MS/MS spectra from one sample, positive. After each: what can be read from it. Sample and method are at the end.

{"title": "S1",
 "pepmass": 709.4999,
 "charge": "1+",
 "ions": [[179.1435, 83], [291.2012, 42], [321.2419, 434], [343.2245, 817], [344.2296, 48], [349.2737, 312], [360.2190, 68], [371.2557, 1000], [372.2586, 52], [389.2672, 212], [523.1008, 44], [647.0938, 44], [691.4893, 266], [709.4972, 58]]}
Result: Mass differences fit H2O to 691.4893. No formula scored well. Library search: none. Retention time: 6.0 min.

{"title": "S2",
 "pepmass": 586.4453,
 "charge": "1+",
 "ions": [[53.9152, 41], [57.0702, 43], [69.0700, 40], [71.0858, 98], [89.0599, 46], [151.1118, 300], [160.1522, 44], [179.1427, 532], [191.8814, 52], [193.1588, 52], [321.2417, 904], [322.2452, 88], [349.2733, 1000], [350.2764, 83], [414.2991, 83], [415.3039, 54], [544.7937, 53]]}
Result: Candidate ion formulas, none certain: C36H60NO5+ (69% of fragment height). Under C36H60NO5+: main product ions: 414.2991 C26H40NO3+, 349.2733 C22H37O3+, 321.2417 C20H33O3+, 193.1588 C13H21O+, 179.1427 C12H19O+, 151.1118 C10H15O+, 71.0858 C5H11+, 69.0700 C5H9+, 57.0702 C4H9+. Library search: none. Retention time: 6.0 min.

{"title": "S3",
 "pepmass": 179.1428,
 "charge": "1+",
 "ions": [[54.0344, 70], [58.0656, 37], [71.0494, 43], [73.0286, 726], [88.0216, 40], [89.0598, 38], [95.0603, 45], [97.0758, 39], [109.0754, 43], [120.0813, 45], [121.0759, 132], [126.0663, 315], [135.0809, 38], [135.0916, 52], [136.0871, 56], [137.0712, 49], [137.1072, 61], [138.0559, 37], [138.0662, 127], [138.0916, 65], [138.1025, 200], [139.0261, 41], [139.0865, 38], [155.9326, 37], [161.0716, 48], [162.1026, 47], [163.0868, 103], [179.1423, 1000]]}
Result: Ion formula probably C12H19O+. Retention time: 6.0 min.

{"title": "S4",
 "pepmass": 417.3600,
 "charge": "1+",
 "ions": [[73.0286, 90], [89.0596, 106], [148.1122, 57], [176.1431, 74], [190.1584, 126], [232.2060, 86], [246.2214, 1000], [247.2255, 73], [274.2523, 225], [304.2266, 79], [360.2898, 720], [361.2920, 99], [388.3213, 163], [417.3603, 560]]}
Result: By mass alone: 148.1122 C10H14N+, 89.0596 C4H9O2+, 73.0286 C3H5O2+. No formula scored well. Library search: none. Retention time: 6.1 min.

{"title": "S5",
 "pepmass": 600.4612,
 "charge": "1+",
 "ions": [[57.0705, 53, "C4H9+"], [81.0700, 76, "C6H9+"], [95.0855, 65, "C7H11+"], [151.1120, 139, "C10H15O+"], [179.1431, 260, "C12H19O+"], [313.2729, 70, "C19H37O3+"], [321.2420, 1000, "C20H33O3+"], [322.2447, 124], [349.2743, 483, "C22H37O3+"], [428.3155, 107, "C27H42NO3+"], [429.3170, 81], [570.4165, 69, "C35H56NO5+ loss of C2H6"]]}
Result: Ion formula probably C37H62NO5+. (p = 0.55). Retention time: 6.1 min.

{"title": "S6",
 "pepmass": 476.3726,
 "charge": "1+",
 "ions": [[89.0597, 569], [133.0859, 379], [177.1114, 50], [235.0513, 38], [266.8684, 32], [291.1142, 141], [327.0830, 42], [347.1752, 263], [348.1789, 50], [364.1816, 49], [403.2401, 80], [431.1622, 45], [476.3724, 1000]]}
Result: By mass alone: 133.0859 C6H13O3+, 89.0597 C4H9O2+. Possible markers: 133.0859 (polyethylene glycol unit), 89.0597 (polyethylene glycol unit). No formula scored well. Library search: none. Retention time: 6.1 min.

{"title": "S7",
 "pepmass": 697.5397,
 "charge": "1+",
 "ions": [[123.0805, 46, "C8H11O+"], [179.1430, 195, "C12H19O+"], [293.2106, 66, "C18H29O3+"], [347.2585, 67, "C22H35O3+"], [349.2737, 1000, "C22H37O3+"], [350.2776, 122]]}
Result: Ion formula probably C44H73O6+. (p = 0.65). Retention time: 6.2 min.

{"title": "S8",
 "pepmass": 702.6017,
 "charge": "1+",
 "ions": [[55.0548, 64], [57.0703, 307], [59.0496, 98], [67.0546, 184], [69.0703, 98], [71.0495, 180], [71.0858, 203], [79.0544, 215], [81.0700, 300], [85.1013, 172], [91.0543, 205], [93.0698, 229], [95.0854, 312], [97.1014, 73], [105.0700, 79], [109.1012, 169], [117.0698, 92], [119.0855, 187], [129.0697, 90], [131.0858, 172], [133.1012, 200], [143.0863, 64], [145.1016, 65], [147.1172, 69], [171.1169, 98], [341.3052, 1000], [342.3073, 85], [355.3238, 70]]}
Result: Candidate ion formulas, none certain: C44H80NO5+ (100% of fragment height). If right, neutral C44H76O5, [M+NH4]+. Under C44H80NO5+: main product ions: 341.3052 C21H41O3+, 171.1169 C13H15+, 147.1172 C11H15+, 145.1016 C11H13+, 143.0863 C11H11+, 133.1012 C10H13+, 131.0858 C10H11+, 129.0697 C10H9+, 119.0855 C9H11+, 117.0698 C9H9+, 109.1012 C8H13+, 105.0700 C8H9+, 97.1014 C7H13+, 95.0854 C7H11+, 93.0698 C7H9+, 91.0543 C7H7+, 85.1013 C6H13+, 81.0700 C6H9+, 79.0544 C6H7+, 71.0858 C5H11+, 71.0495 C4H7O+, 69.0703 C5H9+, 67.0546 C5H7+, 59.0496 C3H7O+, 57.0703 C4H9+, 55.0548 C4H7+. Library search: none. Retention time: 6.2 min.

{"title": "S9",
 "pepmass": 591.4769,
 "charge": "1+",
 "ions": [[57.0704, 90, "C4H9+"], [67.0545, 78, "C5H7+"], [81.0701, 316, "C6H9+"], [83.0858, 112, "C6H11+"], [95.0856, 315, "C7H11+"], [97.1010, 113, "C7H13+"], [105.0702, 75, "C8H9+"], [107.0855, 80, "C8H11+"], [109.1012, 291, "C8H13+"], [111.1166, 66, "C8H15+"], [119.0859, 78, "C9H11+"], [121.1014, 181, "C9H13+"], [124.0060, 84], [133.1016, 105, "C10H13+"], [135.1172, 364, "C10H15+"], [147.0807, 103, "C10H11O+"], [147.1168, 355, "C11H15+"], [149.1327, 107, "C11H17+"], [161.1326, 343, "C12H17+"], [163.1119, 74, "C11H15O+"], [175.1488, 76, "C13H19+"], [243.2119, 64], [273.2614, 69], [334.2406, 251], [352.2522, 116], [369.3513, 1000, "C27H45+"], [370.3543, 95], [457.0304, 65]]}
Result: Ion formula probably C40H63O3+. (p = 0.53). Retention time: 6.2 min.
Chance of each structure for C40H62O3 [M+H]+: CCCCCCOc1ccc(C(=O)OC2CCC3(C)C(=CCC4C3CCC3(C)C(C(C)CCCC(C)C)CCC43)C2)cc1, p=8% | Cc1ccc(OCCCCCC(=O)OC2CCC3(C)C(=CCC4C3CCC3(C)C(C(C)CCCC(C)C)CCC43)C2)cc1, p=5% | not listed, p=87%

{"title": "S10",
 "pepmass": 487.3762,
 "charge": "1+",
 "ions": [[73.0286, 46, "C3H5O2+"], [151.1117, 175, "C10H15O+"], [207.1743, 1000, "C14H23O+"], [208.1785, 51], [321.2418, 398, "C20H33O3+"], [349.2737, 420, "C22H37O3+"], [429.2990, 640, "C27H41O4+ loss of C4H10"], [430.3034, 348], [457.3312, 331, "C29H45O4+ loss of C2H6"], [458.3329, 238]]}
Result: Ion formula probably C31H51O4+. (p = 0.55). Retention time: 6.2 min.

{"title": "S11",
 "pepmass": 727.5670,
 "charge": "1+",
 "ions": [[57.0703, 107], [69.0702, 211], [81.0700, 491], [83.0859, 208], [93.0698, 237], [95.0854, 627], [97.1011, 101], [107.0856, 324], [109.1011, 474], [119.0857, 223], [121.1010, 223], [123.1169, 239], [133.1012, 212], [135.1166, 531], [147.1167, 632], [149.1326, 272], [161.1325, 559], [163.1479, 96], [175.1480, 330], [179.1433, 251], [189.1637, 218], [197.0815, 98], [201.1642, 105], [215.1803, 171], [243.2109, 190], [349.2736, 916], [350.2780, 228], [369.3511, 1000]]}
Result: By mass alone: 163.1479 C12H19+, 161.1325 C12H17+, 149.1326 C11H17+, 147.1167 C11H15+, 135.1166 C10H15+, 133.1012 C10H13+, 123.1169 C9H15+, 121.1010 C9H13+, 119.0857 C9H11+, 109.1011 C8H13+, 107.0856 C8H11+, 97.1011 C7H13+, 95.0854 C7H11+, 93.0698 C7H9+, 83.0859 C6H11+, 81.0700 C6H9+, 69.0702 C5H9+, 57.0703 C4H9+. Candidate ion formulas, none certain: C42H79O9+ (96% of fragment height); C49H75O4+ (96% of fragment height). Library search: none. Retention time: 6.2 min.

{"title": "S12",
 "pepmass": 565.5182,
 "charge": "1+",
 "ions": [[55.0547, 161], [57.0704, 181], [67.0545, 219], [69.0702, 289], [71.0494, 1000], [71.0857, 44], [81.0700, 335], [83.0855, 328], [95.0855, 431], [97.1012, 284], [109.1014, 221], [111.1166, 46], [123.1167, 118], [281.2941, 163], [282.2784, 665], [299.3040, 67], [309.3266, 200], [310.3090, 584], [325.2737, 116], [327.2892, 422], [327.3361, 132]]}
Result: By mass alone: 123.1167 C9H15+, 109.1014 C8H13+, 97.1012 C7H13+, 95.0855 C7H11+, 83.0855 C6H11+, 81.0700 C6H9+, 71.0494 C4H7O+, 69.0702 C5H9+, 67.0545 C5H7+, 57.0704 C4H9+, 55.0547 C4H7+. No formula scored well. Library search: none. Retention time: 6.2 min.

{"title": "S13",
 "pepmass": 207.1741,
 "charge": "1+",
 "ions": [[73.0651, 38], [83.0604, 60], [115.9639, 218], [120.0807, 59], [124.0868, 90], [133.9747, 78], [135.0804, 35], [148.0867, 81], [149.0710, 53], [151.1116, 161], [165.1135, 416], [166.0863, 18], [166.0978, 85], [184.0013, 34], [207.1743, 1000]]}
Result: Mass differences fit C4H8 to 151.1116. By mass alone: 151.1116 C10H15O+, 135.0804 C9H11O+, 73.0651 C4H9O+. No formula scored well. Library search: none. Retention time: 6.2 min.

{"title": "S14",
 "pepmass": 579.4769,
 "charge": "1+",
 "ions": [[71.0858, 77, "C5H11+"], [81.0699, 299, "C6H9+"], [83.0855, 88, "C6H11+"], [93.0697, 79, "C7H9+"], [95.0854, 238, "C7H11+"], [107.0851, 140, "C8H11+"], [109.1013, 258, "C8H13+"], [119.0854, 52, "C9H11+"], [121.1011, 97, "C9H13+"], [123.1167, 78, "C9H15+"], [133.1010, 162, "C10H13+"], [135.1169, 263, "C10H15+"], [147.1165, 419, "C11H15+"], [149.0960, 70, "C10H13O+"], [149.1325, 164, "C11H17+"], [151.1115, 59, "C10H15O+"], [161.1322, 289, "C12H17+"], [175.1481, 94, "C13H19+"], [189.1641, 78, "C14H21+"], [201.1630, 78, "C15H21+"], [203.1795, 52, "C15H23+"], [205.1965, 53], [211.1318, 59, "C12H19O3+"], [243.2113, 69, "C18H27+"], [259.2411, 62, "C19H31+"], [282.2789, 54], [369.3519, 1000, "C27H45+"], [370.3530, 81]]}
Result: Ion formula probably C39H63O3+. (p = 0.53). Retention time: 6.3 min.

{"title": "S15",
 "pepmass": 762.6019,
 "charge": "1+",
 "ions": [[69.0702, 121, "C5H9+"], [71.0859, 78, "C5H11+"], [81.0701, 337, "C6H9+"], [83.0856, 121, "C6H11+"], [91.0547, 83, "C7H7+"], [93.0697, 96, "C7H9+"], [95.0854, 520, "C7H11+"], [97.1012, 132, "C7H13+"], [105.0699, 110, "C8H9+"], [109.1012, 379, "C8H13+"], [119.0854, 224, "C9H11+"], [121.1010, 213, "C9H13+"], [123.1169, 117, "C9H15+"], [133.1011, 96, "C10H13+"], [135.1168, 444, "C10H15+"], [137.1328, 80, "C10H17+"], [147.1163, 641, "C11H15+"], [149.1320, 205, "C11H17+"], [159.1173, 84, "C12H15+"], [161.1325, 675, "C12H17+"], [163.1481, 110, "C12H19+"], [175.1484, 249, "C13H19+"], [189.1631, 108, "C14H21+"], [203.1805, 118], [215.1801, 88, "C16H23+"], [349.2770, 87], [369.3517, 1000, "C27H45+"], [370.3552, 84]]}
Result: Ion formula probably C49H80NO5+. (p = 0.53). Retention time: 6.3 min.
Chance of each structure for C49H76O5 [M+NH4]+: CCCCCC1CCC(C(=O)Oc2ccc(OCCCC(=O)OC3CCC4(C)C(=CCC5C4CCC4(C)C(C(C)CCCC(C)C)CCC54)C3)cc2)CC1, p=14% | not listed, p=86%

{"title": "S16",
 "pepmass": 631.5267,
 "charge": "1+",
 "ions": [[57.0703, 39, "C4H9+"], [71.0857, 45, "C5H11+"], [74.0604, 62], [79.0545, 26, "C6H7+"], [81.0701, 52, "C6H9+"], [95.0854, 35, "C7H11+"], [102.0609, 23], [182.8409, 27], [325.3354, 25], [350.2750, 35], [388.3190, 232], [389.3232, 126], [631.5281, 1000, "C38H72NaO5+ (precursor)"]]}
Result: Ion formula probably C38H72NaO5+. Retention time: 6.3 min.

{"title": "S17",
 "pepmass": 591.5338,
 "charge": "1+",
 "ions": [[55.0548, 84, "C4H7+"], [57.0703, 84, "C4H9+"], [67.0545, 313, "C5H7+"], [69.0702, 209, "C5H9+"], [71.0494, 1000, "C4H7O+"], [71.0857, 55, "C5H11+"], [81.0700, 442, "C6H9+"], [83.0855, 189, "C6H11+"], [89.0598, 60], [95.0855, 546, "C7H11+"], [97.1010, 83, "C7H13+"], [108.9857, 40], [109.1012, 183, "C8H13+"], [121.1018, 44, "C9H13+"], [123.1168, 79, "C9H15+"], [135.1166, 45, "C10H15+"], [217.2188, 47], [308.2946, 59], [334.2397, 81], [352.2513, 44], [353.3036, 535, "C22H41O3+"], [354.3056, 52]]}
Result: Ion formula probably C38H71O4+. (p = 0.80). Retention time: 6.3 min.

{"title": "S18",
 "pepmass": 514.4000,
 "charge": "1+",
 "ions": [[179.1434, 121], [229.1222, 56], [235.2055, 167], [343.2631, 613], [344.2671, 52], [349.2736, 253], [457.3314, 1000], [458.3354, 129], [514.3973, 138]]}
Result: Candidate ion formulas, none certain: C31H52N3O3+ (87% of fragment height). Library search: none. Retention time: 6.4 min.

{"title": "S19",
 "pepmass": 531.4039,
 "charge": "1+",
 "ions": [[179.1433, 316, "C12H19O+"], [235.2057, 1000, "C16H27O+"], [236.2090, 78], [293.2114, 43, "C18H29O3+"], [349.2734, 746, "C22H37O3+"], [350.2784, 74]]}
Result: Ion formula probably C33H55O5+. (p = 0.51). Retention time: 6.4 min.

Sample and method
Source given for the study: environmental samples
Instrument: Q Exactive
Preparation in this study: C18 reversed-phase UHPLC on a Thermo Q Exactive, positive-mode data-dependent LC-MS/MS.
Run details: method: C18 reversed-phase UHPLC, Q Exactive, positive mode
Title: EMP 500 Metabolomics
Tags: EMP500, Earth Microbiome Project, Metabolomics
